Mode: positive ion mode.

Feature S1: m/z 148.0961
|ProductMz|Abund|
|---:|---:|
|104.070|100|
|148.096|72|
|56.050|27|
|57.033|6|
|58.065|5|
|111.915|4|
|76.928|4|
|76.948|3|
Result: Tentative formulas, best first: C6H14NO3+ (score 0.69, explains 77%). If C6H14NO3+: peaks explained: 104.070 C4H10NO2+, 58.065 C3H8N+, 57.033 C3H5O+, 56.050 C3H6N+. Elutes at 25.3 min.

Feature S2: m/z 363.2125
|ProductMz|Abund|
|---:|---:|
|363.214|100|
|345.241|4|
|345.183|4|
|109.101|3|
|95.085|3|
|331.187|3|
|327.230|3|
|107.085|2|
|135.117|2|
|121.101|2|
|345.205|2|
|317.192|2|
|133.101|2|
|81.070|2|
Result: Ion formula probably C19H32NaO5+. Another ion of the same compound would help confirm this. Elutes at 18.6 min.
Peak formulas, by exact mass: m/z 81.070 C6H9+ | m/z 95.085 C7H11+ | m/z 107.085 C8H11+ | m/z 109.101 C8H13+ | m/z 121.101 C9H13+ | m/z 133.101 C10H13+ | m/z 135.117 C10H15+ | m/z 331.187 C18H28NaO4+ (loss of CH4O) | m/z 345.205 C19H30NaO4+ (loss of H2O) | m/z 363.214 precursor

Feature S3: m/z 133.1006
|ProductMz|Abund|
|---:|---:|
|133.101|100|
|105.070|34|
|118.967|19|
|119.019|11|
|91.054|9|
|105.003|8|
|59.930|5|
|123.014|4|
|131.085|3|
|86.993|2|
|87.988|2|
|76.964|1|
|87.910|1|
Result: Ion formula C10H13+; adduct and structure open. May be an in-source fragment. Elutes at 19.2 min.

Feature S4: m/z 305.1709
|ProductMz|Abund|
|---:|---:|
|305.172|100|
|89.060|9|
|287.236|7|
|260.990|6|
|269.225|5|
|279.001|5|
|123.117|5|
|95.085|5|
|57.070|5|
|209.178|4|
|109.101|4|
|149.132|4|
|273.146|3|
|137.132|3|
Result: Small ions: 149.132 C11H17+, 137.132 C10H17+, 123.117 C9H15+, 109.101 C8H13+, 95.085 C7H11+, 89.060 C4H9O2+, 57.070 C4H9+. Possible markers: 89.060 (polyethylene glycol unit). Elutes at 20.3 min.

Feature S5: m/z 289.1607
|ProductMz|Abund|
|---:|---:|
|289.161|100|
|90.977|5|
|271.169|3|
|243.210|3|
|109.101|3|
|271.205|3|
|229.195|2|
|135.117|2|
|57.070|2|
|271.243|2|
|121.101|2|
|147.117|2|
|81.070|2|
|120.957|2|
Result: Small ions: 147.117 C11H15+, 135.117 C10H15+, 121.101 C9H13+, 109.101 C8H13+, 81.070 C6H9+, 57.070 C4H9+. Elutes at 20.3 min.

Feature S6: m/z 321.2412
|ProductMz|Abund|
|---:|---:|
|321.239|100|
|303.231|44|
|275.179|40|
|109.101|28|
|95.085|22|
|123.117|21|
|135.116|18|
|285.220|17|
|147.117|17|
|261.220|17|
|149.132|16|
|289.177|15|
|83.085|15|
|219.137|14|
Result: Neutral losses: H2O to 303.231, 2 H2O to 285.220, C2H4O2 to 261.220. Small ions: 149.132 C11H17+, 147.117 C11H15+, 135.116 C10H15+, 123.117 C9H15+, 109.101 C8H13+, 95.085 C7H11+, 83.085 C6H11+. Elutes at 19.7 min.

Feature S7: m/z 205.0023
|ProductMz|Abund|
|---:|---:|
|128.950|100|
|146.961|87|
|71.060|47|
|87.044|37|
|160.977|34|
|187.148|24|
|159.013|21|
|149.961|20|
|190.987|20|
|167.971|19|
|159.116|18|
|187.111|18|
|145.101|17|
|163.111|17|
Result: Likely iron adduct ion: FeC5H11NO4+. Elutes at 25.4 min.

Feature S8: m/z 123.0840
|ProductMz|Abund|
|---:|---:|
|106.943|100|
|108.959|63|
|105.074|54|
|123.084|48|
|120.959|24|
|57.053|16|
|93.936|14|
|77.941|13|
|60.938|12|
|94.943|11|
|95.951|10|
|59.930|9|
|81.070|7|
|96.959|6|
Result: Reads as inorganic or metal-containing ion. Elutes at 24.9 min.

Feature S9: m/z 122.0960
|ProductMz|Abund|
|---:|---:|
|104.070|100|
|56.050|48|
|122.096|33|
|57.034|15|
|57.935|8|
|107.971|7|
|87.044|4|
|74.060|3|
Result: Ion formula C8H12N+; adduct and structure open. Elutes at 21.5 min.

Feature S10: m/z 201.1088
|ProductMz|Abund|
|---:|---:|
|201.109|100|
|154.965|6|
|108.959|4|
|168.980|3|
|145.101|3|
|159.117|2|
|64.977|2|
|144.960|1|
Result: Reads as inorganic or metal-containing ion. Elutes at 21.3 min.

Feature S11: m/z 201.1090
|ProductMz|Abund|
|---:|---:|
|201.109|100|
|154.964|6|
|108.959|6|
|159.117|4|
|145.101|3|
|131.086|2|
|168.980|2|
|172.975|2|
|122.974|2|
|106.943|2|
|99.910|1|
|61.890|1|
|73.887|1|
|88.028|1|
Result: Reads as inorganic or metal-containing ion. Elutes at 20.7 min.

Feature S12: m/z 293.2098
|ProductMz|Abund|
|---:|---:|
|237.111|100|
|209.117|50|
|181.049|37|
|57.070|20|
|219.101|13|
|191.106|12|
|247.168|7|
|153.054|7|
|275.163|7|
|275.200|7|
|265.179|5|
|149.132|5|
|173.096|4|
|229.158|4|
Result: Ion formula C18H29O3+; adduct and structure open. A better scan would help confirm this. Elutes at 18.7 min.

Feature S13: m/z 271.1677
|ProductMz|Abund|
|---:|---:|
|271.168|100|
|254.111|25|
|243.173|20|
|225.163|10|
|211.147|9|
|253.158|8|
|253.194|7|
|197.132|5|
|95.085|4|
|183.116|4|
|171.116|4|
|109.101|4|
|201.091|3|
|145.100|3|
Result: Ion formula C18H23O2+; adduct and structure open. A better scan would help confirm this. Elutes at 19.0 min.
Peak formulas, by exact mass: m/z 95.085 C7H11+ | m/z 109.101 C8H13+ | m/z 145.100 C11H13+ | m/z 171.116 C13H15+ | m/z 183.116 C14H15+ (loss of C4H8O2) | m/z 197.132 C15H17+ (loss of C3H6O2) | m/z 201.091 C13H13O2+ (loss of C5H10) | m/z 211.147 C16H19+ (loss of C2H4O2) | m/z 225.163 C17H21+ (loss of CH2O2) | m/z 243.173 C17H23O+ (loss of CO) | m/z 253.158 C18H21O+ (loss of H2O) | m/z 271.168 precursor

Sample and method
Instrument: Q Exactive HF
Material: river surface water
Method: LC-HRMS Q Exactive HF, positive mode
Extract: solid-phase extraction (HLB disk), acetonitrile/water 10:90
Setting: river, Luxembourg monitoring
Dataset: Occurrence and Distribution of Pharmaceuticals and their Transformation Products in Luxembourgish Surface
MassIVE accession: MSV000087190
